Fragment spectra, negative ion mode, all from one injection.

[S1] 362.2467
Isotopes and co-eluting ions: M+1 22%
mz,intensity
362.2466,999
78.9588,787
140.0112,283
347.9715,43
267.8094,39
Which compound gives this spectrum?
Ion formula probably C18H37NO4P-. Retention time: 10.8 min. CE 35.
Assigned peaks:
- 78.9588 O3P-
- 140.0112 C2H7NO4P-
- 362.2466 C18H37NO4P- precursor
Ranked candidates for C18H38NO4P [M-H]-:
- 2-dihexoxyphosphoryl-N,N-diethylacetamide, CCCCCCOP(=O)(CC(=O)N(CC)CC)OCCCCCC (12%)
- [(Z)-1-aminooctadec-9-enyl] dihydrogen phosphate, CCCCCCCCC=CCCCCCCCC(N)OP(=O)(O)O (4%)
- none of these (84%)

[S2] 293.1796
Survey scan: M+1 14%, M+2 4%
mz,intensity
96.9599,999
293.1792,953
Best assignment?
C14H29O4S-; most likely C14H30O4S as [M-H]-. No structure assigned. Likely class: Organic sulfuric acids and derivatives. Retention time: 10.9 min. CE 35.
Assigned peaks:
- 96.9599 HO4S- (loss of C14H28)
- 293.1792 C14H29O4S- precursor
Ranked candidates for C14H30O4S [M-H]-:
- Myristyl sulfate, CCCCCCCCCCCCCCOS(=O)(=O)O (30%)
- sodium-tetradecyl-sulfate, CCCCC(CC)CCC(CC(C)C)OS(=O)(=O)O (11%)
- none of these (59%)

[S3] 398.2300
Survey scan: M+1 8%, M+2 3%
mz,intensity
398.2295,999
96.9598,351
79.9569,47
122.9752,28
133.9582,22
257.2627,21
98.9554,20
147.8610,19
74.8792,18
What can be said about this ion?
The ion is C18H37O7S-. Likely class: Organic sulfuric acids and derivatives. What was isolated is the M+1 isotope of that ion. Retention time: 10.9 min. CE 35.

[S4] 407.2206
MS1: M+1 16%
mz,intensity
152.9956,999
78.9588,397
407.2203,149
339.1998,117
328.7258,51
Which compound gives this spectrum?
Tentatively the lipid LPA 16:1 (C19H37O7P, [M-H]-). Retention time: 10.9 min. CE 35.
Assigned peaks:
- 78.9588 O3P-
- 152.9956 C3H6O5P-
- 407.2203 C19H36O7P- precursor

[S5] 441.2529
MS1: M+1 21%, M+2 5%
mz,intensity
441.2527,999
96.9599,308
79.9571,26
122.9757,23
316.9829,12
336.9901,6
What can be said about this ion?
Tentatively CCCCCCCCCCCCOCCOCCOCCOCCOS(=O)(=O)O or a related isomer (C20H42O8S, [M-H]-). Retention time: 10.9 min. CE 35.
Assigned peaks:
- 96.9599 HO4S-
- 122.9757 C2H3O4S-
- 441.2527 C20H41O8S- precursor
Ranked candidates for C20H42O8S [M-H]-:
- CCCCCCCCCCCCOCCOCCOCCOCCOS(=O)(=O)O (59%)
- none of these (41%)

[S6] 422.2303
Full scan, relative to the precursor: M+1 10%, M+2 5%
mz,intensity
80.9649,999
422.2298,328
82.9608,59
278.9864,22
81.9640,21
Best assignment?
Likely Docusate, CCCCC(CC)COC(=O)CC(C(=O)OCC(CC)CCCC)S(=O)(=O)O or a close isomer (C20H38O7S, [M-H]-). What was isolated is the M+1 isotope of that ion. Retention time: 10.9 min. CE 35.

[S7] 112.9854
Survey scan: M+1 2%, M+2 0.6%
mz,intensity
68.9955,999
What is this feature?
Likely Trifluoroacetic acid, O=C(O)C(F)(F)F (C2HF3O2, [M-H]-). This scan alone may not settle the call. Retention time: 10.9 min. CE 35.
Assigned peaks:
- 68.9955 CF3- (loss of CO2)
Ranked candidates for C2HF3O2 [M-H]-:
- Trifluoroacetic acid, O=C(O)C(F)(F)F (77%)
- none of these (23%)

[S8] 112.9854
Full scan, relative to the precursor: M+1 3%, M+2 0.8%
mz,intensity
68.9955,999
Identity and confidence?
Likely Trifluoroacetic acid, O=C(O)C(F)(F)F (C2HF3O2, [M-H]-). This scan alone may not settle the call. Retention time: 10.8 min. CE 35.
Assigned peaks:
- 68.9955 CF3- (loss of CO2)
Ranked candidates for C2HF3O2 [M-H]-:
- Trifluoroacetic acid, O=C(O)C(F)(F)F (77%)
- none of these (23%)

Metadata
Source: Vibrio cholerae
Mass spectrometer: Thermo Fusion Orbitrap
Study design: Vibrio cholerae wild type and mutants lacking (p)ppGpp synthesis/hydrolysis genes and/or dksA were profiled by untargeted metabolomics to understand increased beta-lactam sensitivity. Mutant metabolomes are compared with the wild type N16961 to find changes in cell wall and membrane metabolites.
Method: rp neg
Strain: N16961 background
Material: bacterial cells
Project: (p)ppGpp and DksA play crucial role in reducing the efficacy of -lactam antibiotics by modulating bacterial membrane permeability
